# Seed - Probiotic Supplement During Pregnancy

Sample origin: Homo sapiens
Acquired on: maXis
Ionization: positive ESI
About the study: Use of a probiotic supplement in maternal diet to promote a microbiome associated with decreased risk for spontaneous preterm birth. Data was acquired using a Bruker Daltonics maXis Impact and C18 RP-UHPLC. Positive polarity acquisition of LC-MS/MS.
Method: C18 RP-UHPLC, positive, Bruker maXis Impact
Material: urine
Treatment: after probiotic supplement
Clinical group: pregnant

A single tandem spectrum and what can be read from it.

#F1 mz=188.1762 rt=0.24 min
59.0736 5
76.0768 100 C3H10NO+
83.0106 5
84.0828 13
101.0190 25
119.0297 20
123.0794 5
130.0872 6
147.0248 8
Assignment: Ion formula probably C9H22N3O+. The call may need more than this one scan. (p = 0.80).
Structure candidates, most likely first: N1-Acetylspermidine, CC(=O)NCCCNCCCCN as [M+H]+: 0.15 | C[N+](C)(C)CC(=O)NCCCCN as [M]+ (in silico): 0.06 | something else: 0.79
